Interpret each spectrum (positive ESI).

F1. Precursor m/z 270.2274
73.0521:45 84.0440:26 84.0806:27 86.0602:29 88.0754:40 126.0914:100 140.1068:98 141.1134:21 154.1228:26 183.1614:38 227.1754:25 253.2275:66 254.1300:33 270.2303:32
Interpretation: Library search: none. No formula scored well. Observed at 619 s.

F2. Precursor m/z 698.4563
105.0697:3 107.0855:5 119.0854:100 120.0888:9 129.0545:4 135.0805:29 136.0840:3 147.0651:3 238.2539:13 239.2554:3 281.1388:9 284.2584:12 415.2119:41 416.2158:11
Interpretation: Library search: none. No formula scored well. By mass alone: 135.0805 C9H11O+, 119.0854 C9H11+, 107.0855 C8H11+. Observed at 622 s.

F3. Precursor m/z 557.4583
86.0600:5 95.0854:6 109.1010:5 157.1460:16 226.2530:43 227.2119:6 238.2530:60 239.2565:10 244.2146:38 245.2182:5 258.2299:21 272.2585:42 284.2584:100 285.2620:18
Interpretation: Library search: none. No formula scored well. By mass alone: 95.0854 C7H11+, 86.0600 C4H8NO+. Observed at 624 s.

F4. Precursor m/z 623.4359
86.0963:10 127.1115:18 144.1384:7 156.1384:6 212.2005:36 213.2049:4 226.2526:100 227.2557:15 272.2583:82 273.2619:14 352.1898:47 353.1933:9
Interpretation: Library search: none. Candidate ion formulas, none certain: C38H59N2O5+ (72% of fragment height). By mass alone: 156.1384 C9H18NO+, 144.1384 C8H18NO+, 127.1115 C8H15O+, 86.0963 C5H12N+. Observed at 629 s.

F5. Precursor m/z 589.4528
120.0806:44[C8H10N+] 121.0839:3 135.1170:4[C10H15+] 166.0860:57[C9H12NO2+] 167.0903:5 226.2526:100[C15H32N+] 227.2559:19 272.2581:88[C16H34NO2+] 273.2610:16 318.2056:45[C19H28NO3+] 319.2095:10
Interpretation: C35H61N2O5+; most likely C35H60N2O5 as [M+H]+. No structure assigned. Observed at 633 s.

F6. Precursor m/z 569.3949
95.0337:13[C2H7O4+] 108.0418:9[C4H7NNaO+] 122.0570:6[C5H9NNaO+] 179.1275:21[C8H19O4+] 211.1185:16[C9H15N4O2+] 223.1415:32[C10H20N2NaO2+] 226.2528:58[C15H32N+] 227.2565:7 266.1957:11 268.2139:7 270.2292:20 272.2579:51[C16H34NO2+] 296.1939:100[C13H27N3NaO3+] 297.1971:18
Interpretation: Ion formula probably C26H54N6NaO6+. Observed at 636 s.

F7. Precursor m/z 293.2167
108.0413:5[C4H7NNaO+] 144.0437:5 179.1275:15 211.1168:8 223.1407:22[C10H20N2NaO2+ (loss of C5H10)] 266.1960:11 293.2192:100[C15H30N2NaO2+ (precursor)]
Interpretation: Ion formula probably C15H30N2NaO2+. This ion alone may not settle the call. Observed at 638 s.

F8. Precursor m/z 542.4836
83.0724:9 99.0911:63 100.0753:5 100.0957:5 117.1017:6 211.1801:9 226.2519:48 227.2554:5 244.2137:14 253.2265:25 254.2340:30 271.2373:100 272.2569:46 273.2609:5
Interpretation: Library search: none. Candidate ion formulas, none certain: C31H64N3O4+ (88% of fragment height). By mass alone: 117.1017 C5H13N2O+, 99.0911 C5H11N2+. Observed at 639 s.

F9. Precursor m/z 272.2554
69.0693:2 82.0646:3 83.0722:3 83.0849:5[C6H11+] 85.0755:2 97.1006:3 99.0910:19 100.0752:2 100.0978:4 226.2521:100[C15H32N+ (loss of CH2O2)] 227.2552:17 253.2264:2 254.2342:8 272.2573:36[C16H34NO2+ (precursor)]
Interpretation: Tentatively 2-aminohexadecanoic acid, CCCCCCCCCCCCCCC(N)C(=O)O or a related isomer (C16H33NO2, [M+H]+). Likely class: Carboxylic acids and derivatives. Observed at 641 s.
Chance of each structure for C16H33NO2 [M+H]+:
- 0.50 2-aminohexadecanoic acid, CCCCCCCCCCCCCCC(N)C(=O)O
- 0.50 something else

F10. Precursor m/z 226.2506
69.0701:1[C5H9+] 83.0853:3[C6H11+] 84.0806:12[C5H10N+] 97.1005:2[C7H13+] 101.1071:7 167.1549:2 209.2000:2 226.2522:100[C15H32N+ (precursor)]
Interpretation: C15H32N+; most likely C15H31N as [M+H]+. No structure assigned. Observed at 646 s.

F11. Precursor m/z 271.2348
82.0647:16[C5H8N+] 83.0724:12 84.0439:18[C4H6NO+] 85.0756:10[C4H9N2+] 98.0597:14[C5H8NO+] 99.0912:84[C5H11N2+] 100.0755:8[C5H10NO+] 100.0984:17 112.0753:23[C6H10NO+] 183.1611:11 226.2526:100 227.2559:11 253.2269:17[C15H29N2O+ (loss of H2O)] 254.2345:33
Interpretation: C15H31N2O2+; most likely C15H30N2O2 as [M+H]+. No structure assigned. This scan alone may not settle the call. Observed at 647 s.

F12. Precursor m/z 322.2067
106.0257:100[C4H5NNaO+] 107.0326:14 110.0573:9[C4H9NNaO+] 120.0417:13[C5H7NNaO+] 134.0571:35[C6H9NNaO+] 148.0719:8[C4H10N3O3+] 205.1429:81 206.1467:9 237.1330:96 238.1369:11 249.1565:94[C12H22N2NaO2+ (loss of C3H7NO)] 250.1604:14 292.2113:39 322.2090:52[C15H29N3NaO3+ (precursor)]
Interpretation: C15H29N3NaO3+; most likely C15H29N3O3 as [M+Na]+. No structure assigned. This ion alone may not settle the call. Observed at 648 s.

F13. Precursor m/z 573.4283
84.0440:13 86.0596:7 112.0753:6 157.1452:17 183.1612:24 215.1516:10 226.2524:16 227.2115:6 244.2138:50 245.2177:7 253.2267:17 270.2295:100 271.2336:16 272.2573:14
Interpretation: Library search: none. No formula scored well. By mass alone: 112.0753 C6H10NO+, 86.0596 C4H8NO+, 84.0440 C4H6NO+. Observed at 650 s.

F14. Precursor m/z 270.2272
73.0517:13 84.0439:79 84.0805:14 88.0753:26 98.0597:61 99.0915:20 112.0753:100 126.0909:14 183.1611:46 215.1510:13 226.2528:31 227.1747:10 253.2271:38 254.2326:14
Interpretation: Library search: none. No formula scored well. By mass alone: 99.0915 C5H11N2+. Observed at 651 s.

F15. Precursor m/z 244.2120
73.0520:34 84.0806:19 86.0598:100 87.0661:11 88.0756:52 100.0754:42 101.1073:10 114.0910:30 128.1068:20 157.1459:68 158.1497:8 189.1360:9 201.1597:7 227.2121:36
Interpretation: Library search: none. Candidate ion formulas, none certain: C11H26N5O+ (78% of fragment height). By mass alone: 101.1073 C5H13N2+. Observed at 662 s.

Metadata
Species: Burkholderia
MS platform: impact
Strain: Burkholderia cenocepacia K56-2
Genotype: wild type
Extract: ethyl acetate
Medium: LB
Time: 48 h
Study: Burkholderia trimethoprim LB
Repository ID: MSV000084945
